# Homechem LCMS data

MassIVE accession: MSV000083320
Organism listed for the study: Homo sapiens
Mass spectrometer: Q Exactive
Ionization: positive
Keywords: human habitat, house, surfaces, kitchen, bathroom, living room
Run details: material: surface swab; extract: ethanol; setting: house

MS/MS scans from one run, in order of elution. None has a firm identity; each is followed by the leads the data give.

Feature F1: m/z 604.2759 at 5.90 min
149.023|999 "C8H5O3+", 383.112|419 "C21H19O7+", 569.238|392 "C31H37O10+ (loss of H2O + NH3)", 217.086|351 "C13H13O3+", 335.148|211 "C18H23O6+", 249.076|199 "C13H13O5+"
321.170|195 "C18H25O5+", 235.096|169 "C13H15O4+", 253.107|163 "C13H17O5+", 401.122|162 "C21H21O8+", 469.185|97 "C26H29O8+ (loss of C5H13NO3)", 167.033|89 "C8H7O4+"
267.086|70 "C13H15O6+", 483.165|59, 199.075|45 "C13H11O2+", 227.128|45 "C12H19O4+", 455.170|32, 125.096|31
289.143|31, 189.112|30, 97.101|20, 83.049|18, 203.071|18, 81.070|17
569.320|17, 302.366|15, 109.101|15, 79.054|15
Assignment: Ion C31H42NO11+, likely [M+NH4]+ of C31H38O11; structure open.

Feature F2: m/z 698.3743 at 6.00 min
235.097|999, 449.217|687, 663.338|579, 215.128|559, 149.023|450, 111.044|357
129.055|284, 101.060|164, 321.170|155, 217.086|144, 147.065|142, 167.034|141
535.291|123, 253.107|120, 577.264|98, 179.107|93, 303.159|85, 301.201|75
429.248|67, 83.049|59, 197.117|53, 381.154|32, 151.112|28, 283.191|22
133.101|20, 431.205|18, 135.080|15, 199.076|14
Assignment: Ranked ion formulas (unconfirmed): C35H56NO13+ 0.73. Top candidate: [M+NH4]+ of C35H52O13. Assuming C35H56NO13+: fragment formulas: 663.338 C35H51O12+, 535.291 C29H43O9+, 449.217 C24H33O8+, 429.248 C22H37O8+, 321.170 C18H25O5+, 303.159 C18H23O4+, 301.201 C16H29O5+, 253.107 C13H17O5+, 235.097 C13H15O4+, 217.086 C13H13O3+, 215.128 C11H19O4+, 197.117 C11H17O3+, 179.107 C11H15O2+, 167.034 C8H7O4+, 149.023 C8H5O3+, 147.065 C6H11O4+, 129.055 C6H9O3+, 111.044 C6H7O2+, 101.060 C5H9O2+, 83.049 C5H7O+. Precursor loses H2O + NH3 to 663.338.

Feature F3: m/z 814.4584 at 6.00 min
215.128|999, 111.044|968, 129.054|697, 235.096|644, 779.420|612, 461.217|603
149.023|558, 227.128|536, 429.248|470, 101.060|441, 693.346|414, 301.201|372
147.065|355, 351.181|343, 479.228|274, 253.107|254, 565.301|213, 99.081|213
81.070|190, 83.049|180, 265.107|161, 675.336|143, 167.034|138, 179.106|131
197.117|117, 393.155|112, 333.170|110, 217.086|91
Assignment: Precursor loses H2O + NH3 to 779.420. Low-mass fragments fit 147.065 C6H11O4+, 129.054 C6H9O3+, 111.044 C6H7O2+, 101.060 C5H9O2+, 99.081 C6H11O+, 83.049 C5H7O+, 81.070 C6H9+.

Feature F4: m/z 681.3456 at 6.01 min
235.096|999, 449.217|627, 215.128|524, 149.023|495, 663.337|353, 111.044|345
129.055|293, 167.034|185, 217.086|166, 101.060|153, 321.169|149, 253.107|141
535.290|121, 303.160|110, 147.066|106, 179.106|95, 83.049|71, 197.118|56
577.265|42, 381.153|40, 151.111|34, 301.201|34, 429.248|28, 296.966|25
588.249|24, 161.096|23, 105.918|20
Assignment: Ranked ion formulas (unconfirmed): C35H53O13+ 0.62; C33H54NaO13+ 0.24. Top candidate: [M+H]+ of C35H52O13. Assuming C35H53O13+: peaks explained: 663.337 C35H51O12+, 577.265 C30H41O11+, 535.290 C29H43O9+, 449.217 C24H33O8+, 321.169 C18H25O5+, 253.107 C13H17O5+, 235.096 C13H15O4+, 217.086 C13H13O3+, 215.128 C11H19O4+, 197.118 C11H17O3+, 179.106 C11H15O2+, 167.034 C8H7O4+, 149.023 C8H5O3+, 147.066 C6H11O4+, 129.055 C6H9O3+, 111.044 C6H7O2+, 101.060 C5H9O2+, 83.049 C5H7O+.

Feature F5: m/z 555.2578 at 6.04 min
149.023|999 "C8H5O3+", 217.086|450 "C13H13O3+", 555.258|294 "C31H39O9+ (precursor)", 253.107|249 "C13H17O5+", 235.097|194 "C13H15O4+", 401.123|154 "C21H21O8+ (loss of C10H18O)"
199.075|119 "C13H11O2+", 383.112|115 "C21H19O7+ (loss of C10H20O2)", 469.185|71 "C26H29O8+ (loss of C5H10O)", 167.034|61 "C8H7O4+", 297.038|57 "C16H9O6+", 303.159|26
132.021|22, 161.023|19, 293.210|18, 133.028|16, 121.028|14, 145.065|13
321.169|13, 189.091|13, 107.086|12, 248.214|12, 81.070|11
Assignment: Best ion formula, uncertain: C31H39O9+. Another ion of the same compound would help confirm this.

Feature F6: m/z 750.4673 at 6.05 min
215.128|999 "C11H19O4+", 429.249|481, 111.044|475 "C6H7O2+", 129.054|397 "C6H9O3+", 643.367|324, 269.175|202 "C15H25O4+"
147.065|179 "C6H11O4+", 101.060|173 "C5H9O2+", 165.091|149 "C10H13O2+", 197.117|133 "C11H17O3+", 179.107|93 "C11H15O2+", 301.201|89 "C16H29O5+"
137.096|71 "C9H13O+", 183.102|70 "C10H15O3+", 483.295|68, 283.192|67, 151.112|54 "C10H15O+", 251.164|51 "C15H23O3+"
83.049|51 "C5H7O+", 715.422|45, 557.285|40, 119.086|40, 697.410|38, 155.106|28
225.863|27
Assignment: Best ion formula, uncertain: C34H72NO14S+. Another ion of the same compound would help confirm this.

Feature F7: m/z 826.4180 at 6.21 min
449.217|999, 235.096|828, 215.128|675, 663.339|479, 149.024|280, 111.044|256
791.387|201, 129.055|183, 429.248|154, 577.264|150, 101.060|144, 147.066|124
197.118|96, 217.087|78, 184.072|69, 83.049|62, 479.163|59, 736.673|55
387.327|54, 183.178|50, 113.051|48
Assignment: Low-mass fragments fit 147.066 C6H11O4+, 129.055 C6H9O3+, 111.044 C6H7O2+, 101.060 C5H9O2+, 83.049 C5H7O+.

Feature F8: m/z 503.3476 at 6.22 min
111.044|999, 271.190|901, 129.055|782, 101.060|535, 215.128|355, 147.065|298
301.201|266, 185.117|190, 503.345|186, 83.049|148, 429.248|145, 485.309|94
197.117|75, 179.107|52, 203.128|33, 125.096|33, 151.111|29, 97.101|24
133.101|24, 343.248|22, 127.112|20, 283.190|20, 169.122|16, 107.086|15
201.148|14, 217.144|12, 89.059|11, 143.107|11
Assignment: Low-mass fragments fit 147.065 C6H11O4+, 129.055 C6H9O3+, 111.044 C6H7O2+, 101.060 C5H9O2+, 83.049 C5H7O+.

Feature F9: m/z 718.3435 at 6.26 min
235.097|999 "C13H15O4+", 149.023|887 "C8H5O3+", 683.306|429 "C37H47O12+ (loss of H2O + NH3)", 449.217|335 "C24H33O8+", 469.186|300 "C26H29O8+", 321.170|261 "C18H25O5+"
217.086|259 "C13H13O3+", 383.113|165 "C21H19O7+", 253.107|147 "C13H17O5+", 401.123|133 "C21H21O8+", 167.034|125 "C8H7O4+", 111.044|117 "C6H7O2+"
555.258|101 "C31H39O9+ (loss of C6H13NO4)", 215.128|87 "C11H19O4+", 129.055|79 "C6H9O3+", 199.075|58 "C13H11O2+", 303.159|57 "C18H23O4+", 101.060|48 "C5H9O2+"
597.232|44, 147.065|40, 179.107|32, 83.049|22, 197.117|17, 535.288|17
537.248|14, 151.112|12, 381.154|12, 121.028|12
Assignment: Ion C37H52NO13+, likely [M+NH4]+ of C37H48O13; structure open.

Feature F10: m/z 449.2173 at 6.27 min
235.096|999 "C13H15O4+", 149.023|906 "C8H5O3+", 449.217|861 "C24H33O8+ (precursor)", 217.086|280 "C13H13O3+", 167.034|223 "C8H7O4+", 111.044|220 "C6H7O2+"
253.107|151 "C13H17O5+ (loss of C11H16O3)", 321.170|150 "C18H25O5+ (loss of C6H8O3)", 129.055|114 "C6H9O3+", 303.160|106 "C18H23O4+ (loss of C6H10O4)", 101.060|94 "C5H9O2+", 83.049|64 "C5H7O+"
179.107|60 "C11H15O2+", 215.128|50 "C11H19O4+", 147.065|41 "C6H11O4+", 151.112|31, 197.117|29, 133.101|25
107.086|22, 135.080|20, 158.026|18, 81.070|18, 79.054|16, 400.494|16
413.299|16, 162.989|15
Assignment: Best ion formula, uncertain: C24H33O8+.

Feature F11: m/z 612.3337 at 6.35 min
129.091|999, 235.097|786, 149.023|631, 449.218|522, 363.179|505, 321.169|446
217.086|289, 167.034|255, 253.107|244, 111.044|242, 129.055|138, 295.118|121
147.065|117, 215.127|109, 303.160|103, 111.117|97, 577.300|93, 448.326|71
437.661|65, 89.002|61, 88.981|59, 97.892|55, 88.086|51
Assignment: Low-mass fragments fit 147.065 C6H11O4+, 129.091 C7H13O2+, 129.055 C6H9O3+, 111.117 C8H15+, 111.044 C6H7O2+.

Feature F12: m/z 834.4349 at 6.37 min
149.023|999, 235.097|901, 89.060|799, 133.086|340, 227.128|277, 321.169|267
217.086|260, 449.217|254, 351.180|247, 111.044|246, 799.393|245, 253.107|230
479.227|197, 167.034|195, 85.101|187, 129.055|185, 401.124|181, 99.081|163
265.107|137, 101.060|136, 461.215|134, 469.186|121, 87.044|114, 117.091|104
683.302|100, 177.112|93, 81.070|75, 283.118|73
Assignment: Low-mass fragments fit 133.086 C6H13O3+, 129.055 C6H9O3+, 117.091 C6H13O2+, 111.044 C6H7O2+, 101.060 C5H9O2+, 99.081 C6H11O+, 89.060 C4H9O2+, 87.044 C4H7O2+, 85.101 C6H13+, 81.070 C6H9+.

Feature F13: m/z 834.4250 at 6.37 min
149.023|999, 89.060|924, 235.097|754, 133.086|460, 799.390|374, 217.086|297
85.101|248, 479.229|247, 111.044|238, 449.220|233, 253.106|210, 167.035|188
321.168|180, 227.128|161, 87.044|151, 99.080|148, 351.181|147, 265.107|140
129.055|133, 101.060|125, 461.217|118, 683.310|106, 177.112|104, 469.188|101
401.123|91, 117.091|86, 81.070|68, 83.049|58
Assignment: Low-mass fragments fit 133.086 C6H13O3+, 129.055 C6H9O3+, 117.091 C6H13O2+, 111.044 C6H7O2+, 101.060 C5H9O2+, 99.080 C6H11O+, 89.060 C4H9O2+, 87.044 C4H7O2+, 85.101 C6H13+, 83.049 C5H7O+, 81.070 C6H9+.

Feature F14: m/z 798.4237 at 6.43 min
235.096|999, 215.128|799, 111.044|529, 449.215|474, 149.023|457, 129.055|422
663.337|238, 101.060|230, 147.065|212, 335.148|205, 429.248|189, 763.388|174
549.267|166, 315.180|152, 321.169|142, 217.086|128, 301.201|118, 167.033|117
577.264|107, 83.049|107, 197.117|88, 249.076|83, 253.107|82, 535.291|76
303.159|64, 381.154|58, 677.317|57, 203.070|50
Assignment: Precursor loses H2O + NH3 to 763.388. Low-mass fragments fit 147.065 C6H11O4+, 129.055 C6H9O3+, 111.044 C6H7O2+, 101.060 C5H9O2+, 83.049 C5H7O+.

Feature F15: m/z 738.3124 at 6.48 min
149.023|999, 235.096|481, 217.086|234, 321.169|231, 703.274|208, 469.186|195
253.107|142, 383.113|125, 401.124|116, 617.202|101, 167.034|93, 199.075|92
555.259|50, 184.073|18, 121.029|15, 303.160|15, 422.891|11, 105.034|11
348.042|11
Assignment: Ranked ion formulas (unconfirmed): C39H48NO13+ 0.58. Assuming C39H48NO13+: assigned ions: 703.274 C39H43O12+, 555.259 C31H39O9+, 469.186 C26H29O8+, 401.124 C21H21O8+, 383.113 C21H19O7+, 321.169 C18H25O5+, 253.107 C13H17O5+, 235.096 C13H15O4+, 217.086 C13H13O3+, 199.075 C13H11O2+, 167.034 C8H7O4+, 149.023 C8H5O3+. Precursor loses H2O + NH3 to 703.274.

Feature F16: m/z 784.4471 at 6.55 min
235.096|999 "C13H15O4+", 111.044|639 "C6H7O2+", 215.128|598 "C11H19O4+", 149.023|552 "C8H5O3+", 129.054|466 "C6H9O3+", 449.217|464 "C24H33O8+"
663.337|338, 101.060|301 "C5H9O2+", 301.201|276 "C16H29O5+", 429.248|257 "C22H37O8+", 321.169|216 "C18H25O5+", 217.086|195 "C13H13O3+"
147.065|194 "C6H11O4+", 167.034|187 "C8H7O4+", 253.107|173 "C13H17O5+", 749.410|164 "C40H61O13+ (loss of H2O + NH3)", 179.107|133 "C11H15O2+", 535.290|128 "C29H43O9+"
83.049|108 "C5H7O+", 197.117|103 "C11H17O3+", 303.159|97 "C18H23O4+", 151.112|53 "C10H15O+", 283.190|50 "C16H27O4+", 133.101|41 "C10H13+"
577.264|26, 135.080|23, 199.075|22, 381.153|17
Assignment: Ion C40H66NO14+, likely [M+NH4]+ of C40H62O14; structure open.

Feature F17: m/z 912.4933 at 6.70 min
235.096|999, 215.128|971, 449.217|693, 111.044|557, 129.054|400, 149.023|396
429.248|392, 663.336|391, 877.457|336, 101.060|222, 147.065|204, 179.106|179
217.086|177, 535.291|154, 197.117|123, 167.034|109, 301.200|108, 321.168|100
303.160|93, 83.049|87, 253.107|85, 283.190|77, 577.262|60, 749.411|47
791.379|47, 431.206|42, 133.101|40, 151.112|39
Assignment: Precursor loses H2O + NH3 to 877.457. Low-mass fragments fit 147.065 C6H11O4+, 129.054 C6H9O3+, 111.044 C6H7O2+, 101.060 C5H9O2+, 83.049 C5H7O+.

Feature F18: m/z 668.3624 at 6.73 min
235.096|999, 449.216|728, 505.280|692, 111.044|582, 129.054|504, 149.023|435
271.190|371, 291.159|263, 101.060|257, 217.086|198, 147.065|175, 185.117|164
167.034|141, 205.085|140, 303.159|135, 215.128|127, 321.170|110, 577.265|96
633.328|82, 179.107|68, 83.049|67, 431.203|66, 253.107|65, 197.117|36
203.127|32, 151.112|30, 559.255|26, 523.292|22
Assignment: Ranked ion formulas (unconfirmed): C34H54NO12+ 0.19. Low-mass fragments fit 147.065 C6H11O4+, 129.054 C6H9O3+, 111.044 C6H7O2+, 101.060 C5H9O2+, 83.049 C5H7O+.

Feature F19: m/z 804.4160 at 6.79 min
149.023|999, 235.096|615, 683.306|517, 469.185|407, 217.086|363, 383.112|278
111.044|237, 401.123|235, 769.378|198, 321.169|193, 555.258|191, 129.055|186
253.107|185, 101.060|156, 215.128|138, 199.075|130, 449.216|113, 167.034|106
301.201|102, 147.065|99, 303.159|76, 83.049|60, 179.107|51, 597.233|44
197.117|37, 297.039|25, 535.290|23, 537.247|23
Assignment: Precursor loses H2O + NH3 to 769.378. Low-mass fragments fit 147.065 C6H11O4+, 129.055 C6H9O3+, 111.044 C6H7O2+, 101.060 C5H9O2+, 83.049 C5H7O+.
